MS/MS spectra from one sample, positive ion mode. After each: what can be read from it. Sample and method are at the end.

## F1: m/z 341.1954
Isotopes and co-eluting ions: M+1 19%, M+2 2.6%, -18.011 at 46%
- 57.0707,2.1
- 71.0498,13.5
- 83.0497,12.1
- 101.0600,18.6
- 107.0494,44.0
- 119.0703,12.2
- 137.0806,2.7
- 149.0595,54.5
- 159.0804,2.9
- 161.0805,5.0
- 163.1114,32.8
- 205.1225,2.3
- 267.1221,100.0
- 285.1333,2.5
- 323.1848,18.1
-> Likely formula C18H28O6 ([M+H]+, ion C18H29O6+). Class: Benzene and substituted derivatives. Estimated probability 1.00. tR 0.7 min. Energy setting: 30.
Chance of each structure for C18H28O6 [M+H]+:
- 0.21 CC(C)(C)c1cc(CCC(=O)OCC(CO)(CO)CO)ccc1O (in silico)
- 0.79 none of these

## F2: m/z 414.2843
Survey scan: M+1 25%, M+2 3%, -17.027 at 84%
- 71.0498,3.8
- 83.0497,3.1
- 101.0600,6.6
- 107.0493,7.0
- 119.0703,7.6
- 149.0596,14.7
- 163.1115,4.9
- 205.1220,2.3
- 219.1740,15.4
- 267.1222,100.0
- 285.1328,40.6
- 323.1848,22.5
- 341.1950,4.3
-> Composition C22H40NO6+; not identified further. Some main peaks are unassigned, so the spectrum may be mixed. tR 0.7 min. Energy setting: 30.

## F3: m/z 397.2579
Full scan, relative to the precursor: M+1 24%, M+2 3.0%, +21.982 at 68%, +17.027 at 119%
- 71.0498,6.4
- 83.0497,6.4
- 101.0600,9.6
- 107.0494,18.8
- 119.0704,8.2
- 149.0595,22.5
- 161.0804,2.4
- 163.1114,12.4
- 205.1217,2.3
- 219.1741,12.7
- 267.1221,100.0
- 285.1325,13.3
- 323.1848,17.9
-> Composition C22H37O6+; not identified further. tR 0.7 min. Energy setting: 30.

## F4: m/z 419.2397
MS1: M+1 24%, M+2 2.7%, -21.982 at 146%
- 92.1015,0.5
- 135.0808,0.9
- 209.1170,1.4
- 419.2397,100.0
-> [M+Na]+ of C22H36O6, probably CC(C)(C)c1cc(CCC(=O)OCC(CO)(CO)CO)cc(C(C)(C)C)c1O. This ion alone may not settle the call. Estimated probability 0.74. tR 0.7 min. Energy setting: 30.

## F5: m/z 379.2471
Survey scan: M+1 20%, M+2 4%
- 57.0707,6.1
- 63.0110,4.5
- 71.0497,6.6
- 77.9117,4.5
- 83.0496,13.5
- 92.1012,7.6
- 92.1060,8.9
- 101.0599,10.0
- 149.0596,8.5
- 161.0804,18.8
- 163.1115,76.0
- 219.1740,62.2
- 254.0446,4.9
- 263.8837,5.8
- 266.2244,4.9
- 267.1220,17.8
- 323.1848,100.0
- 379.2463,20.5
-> Losses from the precursor: C4H8 to 323.1848. Best ion formula, uncertain: C22H35O5+. Estimated probability 0.81. tR 0.8 min. Energy setting: 30.
Chance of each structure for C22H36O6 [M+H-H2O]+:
- 0.30 CC(C)(C)c1cc(CCC(=O)OCC(CO)(CO)CO)cc(C(C)(C)C)c1O
- 0.70 none of these

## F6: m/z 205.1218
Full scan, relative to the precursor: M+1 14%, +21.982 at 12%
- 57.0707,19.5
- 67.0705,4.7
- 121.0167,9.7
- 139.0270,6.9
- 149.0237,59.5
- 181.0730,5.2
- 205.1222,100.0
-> Best ion formula, uncertain: C13H17O2+. This ion alone may not settle the call. tR 0.8 min. Energy setting: 30.

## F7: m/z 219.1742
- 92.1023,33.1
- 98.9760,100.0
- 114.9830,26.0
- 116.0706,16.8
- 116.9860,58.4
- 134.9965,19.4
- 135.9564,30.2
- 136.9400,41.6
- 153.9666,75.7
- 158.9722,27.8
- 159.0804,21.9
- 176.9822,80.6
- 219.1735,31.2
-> Composition C15H23O+; not identified further. May be an in-source fragment. Some main peaks are unassigned, so the spectrum may be mixed. The spectrum may be mixed. tR 0.8 min. Energy setting: 30.

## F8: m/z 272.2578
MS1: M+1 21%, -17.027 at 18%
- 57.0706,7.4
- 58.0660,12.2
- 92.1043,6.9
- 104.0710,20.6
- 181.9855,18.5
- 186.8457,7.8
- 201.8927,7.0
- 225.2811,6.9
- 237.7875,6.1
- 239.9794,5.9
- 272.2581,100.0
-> Likely formula C16H33NO2 ([M+H]+, ion C16H34NO2+). tR 0.8 min. Energy setting: 30.

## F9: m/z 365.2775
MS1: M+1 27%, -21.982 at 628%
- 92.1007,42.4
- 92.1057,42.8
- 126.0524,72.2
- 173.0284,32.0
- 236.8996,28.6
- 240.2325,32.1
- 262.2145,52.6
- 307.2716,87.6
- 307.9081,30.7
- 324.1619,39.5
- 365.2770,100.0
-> [M+Na]+ of C19H38N2O3; a weak lead is Lauramidopropyl betaine, CCCCCCCCCCCC(=O)NCCC[N+](C)(C)CC(=O)[O-] or something close to it. This ion alone may not settle the call. Estimated probability 0.67. tR 0.8 min. Energy setting: 30.

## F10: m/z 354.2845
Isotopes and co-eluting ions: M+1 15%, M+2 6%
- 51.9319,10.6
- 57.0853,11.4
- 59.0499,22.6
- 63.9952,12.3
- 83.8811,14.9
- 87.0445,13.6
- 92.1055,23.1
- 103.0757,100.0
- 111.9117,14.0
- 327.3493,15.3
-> Best ion formula, uncertain: C17H40NO6+. Class: Organooxygen compounds. A better scan would help confirm this. Estimated probability 0.69. tR 0.8 min. Energy setting: 30.
Chance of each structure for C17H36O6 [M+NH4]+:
- 0.14 CCCCCCOCCOCCOCCOCCOCCOC
- 0.86 none of these

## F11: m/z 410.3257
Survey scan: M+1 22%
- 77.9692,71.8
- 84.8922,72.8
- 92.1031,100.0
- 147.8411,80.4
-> Best ion formula, uncertain: C24H44NO4+. Some main peaks are unassigned, so the spectrum may be mixed. tR 0.8 min. Energy setting: 30.

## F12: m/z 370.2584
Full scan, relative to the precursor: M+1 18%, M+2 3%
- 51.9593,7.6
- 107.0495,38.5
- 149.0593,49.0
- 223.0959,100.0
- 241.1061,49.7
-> Best ion formula, uncertain: C20H36NO5+. A better scan would help confirm this. tR 0.8 min. Energy setting: 30.

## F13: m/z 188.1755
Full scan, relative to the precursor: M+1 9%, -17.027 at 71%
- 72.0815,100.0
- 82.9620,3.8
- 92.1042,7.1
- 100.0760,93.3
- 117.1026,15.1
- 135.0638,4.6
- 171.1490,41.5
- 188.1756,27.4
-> Losses from the precursor: NH3 to 171.1490. Tentatively N1-Acetylspermidine, CC(=O)NCCCNCCCCN (C9H21N3O, [M+H]+). Class: Carboximidic acids and derivatives. Estimated probability 0.51. tR 0.8 min. Energy setting: 30.
Chance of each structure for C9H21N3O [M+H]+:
- 0.51 N1-Acetylspermidine, CC(=O)NCCCNCCCCN
- 0.06 N8-Acetylspermidine, CC(=O)NCCCCNCCCN
- 0.43 none of these

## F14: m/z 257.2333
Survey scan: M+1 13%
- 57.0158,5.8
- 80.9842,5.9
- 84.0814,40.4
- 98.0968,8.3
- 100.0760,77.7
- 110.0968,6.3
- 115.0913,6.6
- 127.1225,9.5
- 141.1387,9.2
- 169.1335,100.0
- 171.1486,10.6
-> Likely formula C13H28N4O ([M+H]+, ion C13H29N4O+). Estimated probability 0.74. tR 0.8 min. Energy setting: 30.

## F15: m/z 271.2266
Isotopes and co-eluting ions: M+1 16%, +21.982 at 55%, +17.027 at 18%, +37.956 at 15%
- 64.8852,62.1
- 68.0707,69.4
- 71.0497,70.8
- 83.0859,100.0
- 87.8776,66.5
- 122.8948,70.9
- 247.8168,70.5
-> Best ion formula, uncertain: C16H31O3+. Some main peaks are unassigned, so the spectrum may be mixed. tR 0.9 min. Energy setting: 30.

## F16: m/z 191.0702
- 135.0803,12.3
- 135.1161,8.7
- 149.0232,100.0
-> Losses from the precursor: C3H6 to 149.0232. Best ion formula, uncertain: C11H11O3+. Estimated probability 0.61. The spectrum may be mixed. tR 0.9 min. Energy setting: 30.
Chance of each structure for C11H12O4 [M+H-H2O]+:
- 0.26 2-propoxycarbonylbenzoic acid, CCCOC(=O)c1ccccc1C(=O)O
- 0.74 none of these

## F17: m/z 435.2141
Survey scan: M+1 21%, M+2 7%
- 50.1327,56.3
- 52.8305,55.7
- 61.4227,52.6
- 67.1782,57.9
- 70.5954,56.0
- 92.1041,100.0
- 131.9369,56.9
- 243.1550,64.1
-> Best ion formula, uncertain: C22H36KO6+. This ion alone may not settle the call. Some main peaks are unassigned, so the spectrum may be mixed. tR 0.9 min. Energy setting: 30.

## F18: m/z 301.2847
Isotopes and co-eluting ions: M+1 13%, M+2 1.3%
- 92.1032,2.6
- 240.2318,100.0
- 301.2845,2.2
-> [M+H]+ of C17H36N2O2; a weak lead is lauramidopropyl dimethylamine oxide, CCCCCCCCCCCC(=O)NCCC[N+](C)(C)[O-] or something close to it. Estimated probability 0.56. tR 0.9 min. Energy setting: 30.
Chance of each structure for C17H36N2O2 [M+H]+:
- 0.56 lauramidopropyl dimethylamine oxide, CCCCCCCCCCCC(=O)NCCC[N+](C)(C)[O-]
- 0.06 N-[2-(2-hydroxyethylamino)ethyl]tridecanamide, CCCCCCCCCCCCC(=O)NCCNCCO
- 0.38 none of these

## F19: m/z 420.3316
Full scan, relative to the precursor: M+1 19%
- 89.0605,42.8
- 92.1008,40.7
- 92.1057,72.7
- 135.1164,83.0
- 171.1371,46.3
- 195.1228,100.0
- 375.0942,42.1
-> Best ion formula, uncertain: C22H46NO6+. A better scan would help confirm this. Estimated probability 0.72. tR 0.9 min. Energy setting: 30.

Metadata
Source: Homo sapiens
Mass spectrometer: Thermo Q Exactive Orbitrap
Study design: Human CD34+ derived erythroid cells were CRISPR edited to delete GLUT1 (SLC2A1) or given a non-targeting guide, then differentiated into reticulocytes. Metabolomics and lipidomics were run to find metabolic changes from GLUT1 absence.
Extract: MeOH:MeCN:H2O (5:3:2)
Material: cultured CD34+-derived reticulocytes
Method: lipidomics, positive mode
Study: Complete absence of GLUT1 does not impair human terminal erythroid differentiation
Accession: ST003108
